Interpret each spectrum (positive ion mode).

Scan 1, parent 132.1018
strong (>30%): 86.0967 [C5H12N+ (CH2O2 lost)]
medium (5-30%): 69.0709 84.0444 [C4H6NO+ (C2H8O lost)] 84.0810 [C5H10N+ (CH4O2 lost)] 85.0470 87.0996
Annotation: [M+H]+ of C6H13NO2; a weak lead is Leucine, CC(C)CC(N)C(=O)O or something close to it. tR 21 s.
Candidates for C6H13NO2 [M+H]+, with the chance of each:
Leucine, CC(C)CC(N)C(=O)O (0.63)
Isoleucine, CCC(C)C(N)C(=O)O (0.05)
something else (0.32)

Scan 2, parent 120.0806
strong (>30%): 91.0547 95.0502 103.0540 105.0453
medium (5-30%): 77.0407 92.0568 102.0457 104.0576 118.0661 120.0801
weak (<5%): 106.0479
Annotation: The ion is C8H10N+. A better scan would help confirm this. tR 30 s.

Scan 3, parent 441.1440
strong (>30%): 124.0871 [C6H10N3+] 204.0438 254.1027 [C12H16NO5+] 441.1442 [precursor]
medium (5-30%): 92.0512 108.0446 [C6H6NO+] 121.0512 [C5H5N4+] 122.0572 127.0392 [C6H7O3+] 134.0606 [C8H8NO+] 152.0708 [C8H10NO2+] 156.0089 186.0337 205.0404 206.0356 236.0948 [C9H18NO4S+] 238.1090 255.1063 279.0906 [C12H15N4O2S+] 318.0654 [C12H16NO7S+] 321.0991
weak (<5%): 97.0287 [C5H5O2+] 109.0488 322.1043
Annotation: [M+H]+ of C18H24N4O7S, probably Cc1cc(C)nc(NS(=O)(=O)c2ccc(NC3OC(CO)C(O)C(O)C3O)cc2)n1. Class: Benzene and substituted derivatives. tR 64 s.
Candidates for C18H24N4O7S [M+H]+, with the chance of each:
Cc1cc(C)nc(NS(=O)(=O)c2ccc(NC3OC(CO)C(O)C(O)C3O)cc2)n1 (0.75)
something else (0.25)

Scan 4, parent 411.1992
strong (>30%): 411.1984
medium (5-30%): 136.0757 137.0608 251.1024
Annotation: The ion is C19H32NaO8+. This ion alone may not settle the call. tR 198 s.

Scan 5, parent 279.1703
strong (>30%): 86.0974 120.0806 [C8H10N+]
medium (5-30%): 166.0838
weak (<5%): 87.1020 103.0539 [C8H7+]
Annotation: [M+H]+ of C15H22N2O3; a weak lead is H-Phe-Leu-OH, CC(C)CC(NC(=O)C(N)Cc1ccccc1)C(=O)O or something close to it. Class: Carboxylic acids and derivatives. tR 211 s.

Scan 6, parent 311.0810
strong (>30%): 108.0443 [C6H6NO+] 156.0110 [C6H6NO2S+] 156.0769 [C6H10N3O2+]
medium (5-30%): 92.0494 [C6H6N+] 154.0613 [C6H8N3O2+] 155.0679 157.0791 173.0584 218.0229 [C6H8N3O4S+ (C6H7N lost)] 230.0794 245.1032 [C12H13N4O2+ (H2O2S lost)] 311.0810 [precursor]
weak (<5%): 110.0600 120.0555 125.0580 127.0500 141.0532 157.0145
Annotation: [M+H]+ of C12H14N4O4S, probably Sulfadimethoxine, COc1cc(NS(=O)(=O)c2ccc(N)cc2)nc(OC)n1. Class: Benzene and substituted derivatives. tR 263 s.
Candidates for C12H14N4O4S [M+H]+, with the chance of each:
Sulfadimethoxine, COc1cc(NS(=O)(=O)c2ccc(N)cc2)nc(OC)n1 (0.79)
sulphamoprine, COc1cc(OC)nc(NS(=O)(=O)c2ccc(N)cc2)n1 (0.09)
Sulfadoxine, COc1ncnc(NS(=O)(=O)c2ccc(N)cc2)c1OC (0.05)
something else (0.07)

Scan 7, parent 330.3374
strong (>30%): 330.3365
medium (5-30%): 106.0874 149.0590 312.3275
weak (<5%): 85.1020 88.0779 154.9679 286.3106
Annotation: The ion is C20H44NO2+. tR 424 s.

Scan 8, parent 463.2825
strong (>30%): 337.2740 [C21H37O3+]
medium (5-30%): 95.0862 [C7H11+] 98.9837 [H4O4P+] 109.1007 [C8H13+] 127.0146 [C2H8O4P+] 155.0101 [C3H8O5P+] 183.0421 [C5H12O5P+] 201.0530 [C5H14O6P+] 338.2776
weak (<5%): 81.0700 97.1018 123.1192 133.1019 137.1320 149.1310 161.1341 263.2350 339.2729
Annotation: [M+H]+ of C23H43O7P; a weak lead is CCCCCC=CCC=CCCCCCCCC(=O)OCC(O)COP(=O)(O)OCC or something close to it. Class: Glycerophospholipids. tR 450 s.
Candidates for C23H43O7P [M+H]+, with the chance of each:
CCCCCC=CCC=CCCCCCCCC(=O)OCC(O)COP(=O)(O)OCC (0.41)
CCCCCC=CCC=CCCCCCCCC(=O)OC(CO)COP(=O)(O)OCC (in silico) (0.05)
something else (0.54)

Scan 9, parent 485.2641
strong (>30%): 148.9979 [C2H7NaO4P+] 337.2734 [C21H37O3+] 485.2622 [precursor]
medium (5-30%): 95.0853 [C7H11+] 121.0987 123.1172 [C9H15+] 150.0018 167.0106 175.1477 [C13H19+] 223.0339 [C5H13NaO6P+] 338.2771 339.2829 359.2570 [C21H36NaO3+] 377.2626
weak (<5%): 93.0704 [C7H9+]
Annotation: [M+Na]+ of C23H43O7P; a weak lead is CCCCCC=CCC=CCCCCCCCC(=O)OCC(O)COP(=O)(O)OCC or something close to it. tR 450 s.
Candidates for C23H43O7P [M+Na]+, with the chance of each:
CCCCCC=CCC=CCCCCCCCC(=O)OCC(O)COP(=O)(O)OCC (0.35)
CCCCCC=CCC=CCCCCCCCC(=O)OCC(O)COP(=O)(OC)OC (in silico) (0.07)
something else (0.58)

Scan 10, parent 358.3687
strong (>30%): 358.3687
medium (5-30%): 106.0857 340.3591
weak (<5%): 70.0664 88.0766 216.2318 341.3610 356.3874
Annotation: The ion is C22H48NO2+. A better scan would help confirm this. tR 463 s.

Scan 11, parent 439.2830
strong (>30%): 98.9848 [H4O4P+] 155.0119 183.0415 [C5H12O5P+] 313.2737 [C19H37O3+] 314.2785
medium (5-30%): 85.1036 127.0150 [C2H8O4P+] 173.0213 [C3H10O6P+] 201.0563
Annotation: [M+H]+ of C21H43O7P; a weak lead is CCCCCCCCCCCCCCCC(=O)OCC(O)COP(=O)(O)OCC or something close to it. Class: Glycerophospholipids. tR 478 s.
Candidates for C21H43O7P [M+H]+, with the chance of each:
CCCCCCCCCCCCCCCC(=O)OCC(O)COP(=O)(O)OCC (0.69)
CCCCCCCCCCCCCCCC(=O)OCC(O)COP(=O)(OC)OC (0.07)
something else (0.24)

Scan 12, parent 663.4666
strong (>30%): 663.4661 [precursor]
weak (<5%): 133.0853 [C6H13O3+] 226.1827 247.2042 291.2322 [C19H31O2+] 519.4056 [C32H55O5+] 520.4078 622.0299
Annotation: Likely formula C33H68O11 ([M+Na]+, ion C33H68NaO11+). This ion alone may not settle the call. tR 486 s.

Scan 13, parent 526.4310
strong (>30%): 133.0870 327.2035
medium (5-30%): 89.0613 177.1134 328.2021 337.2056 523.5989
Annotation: The ion is C27H60NO8+. A better scan would help confirm this. tR 490 s.

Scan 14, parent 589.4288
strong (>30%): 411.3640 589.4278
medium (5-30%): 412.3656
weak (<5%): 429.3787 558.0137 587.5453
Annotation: The ion is C30H62NaO9+. This ion alone may not settle the call. tR 511 s.

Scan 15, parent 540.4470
strong (>30%): 89.0597 133.0854 177.1107 327.2027 [C14H31O8+] 328.2094
medium (5-30%): 239.1495 [C10H23O6+]
Annotation: [M+NH4]+ of C28H58O8; a weak lead is CCCCCCCCCCCCCCOCCOCCOCCOCCOCCOCCOCCO or something close to it. Class: Organooxygen compounds. tR 511 s.
Candidates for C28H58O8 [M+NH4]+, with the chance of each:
CCCCCCCCCCCCCCOCCOCCOCCOCCOCCOCCOCCO (0.59)
something else (0.41)

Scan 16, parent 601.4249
strong (>30%): 165.0910 [C10H13O2+] 221.1537 [C14H21O2+]
medium (5-30%): 119.0850 [C9H11+] 121.1012 [C9H13+] 133.1010 [C10H13+] 135.1161 [C10H15+] 145.1010 [C11H13+] 147.0800 [C10H11O+] 151.0754 [C9H11O2+] 157.1008 [C12H13+] 159.1161 [C12H15+] 163.1126 [C11H15O+] 166.0945 171.1178 175.1487 [C13H19+] 181.1216 [C11H17O2+] 187.1463 197.1320 [C15H17+] 203.1425 [C14H19O+] 207.1376 [C13H19O2+] 222.1564 234.1599 247.1681 [C16H23O2+] 287.2012 [C19H27O2+] 299.1995 [C20H27O2+] 313.2141 325.2173 [C22H29O2+] 340.2409 [C23H32O2+•] 352.2393 367.2679 440.2933 [C28H40O4+•] 491.3546 520.3549 521.3611 [C34H49O4+ (C6H8 lost)] 583.4175 601.4268 [precursor]
Annotation: Ion formula probably C40H57O4+. tR 548 s.

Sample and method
Source given for the study: food metagenome
Mass spectrometer: maXis
Method: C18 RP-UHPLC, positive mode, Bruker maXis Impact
Setting: food
Food type: Cucumber_raw
Material: cucumber
Extract: ethanol
Study: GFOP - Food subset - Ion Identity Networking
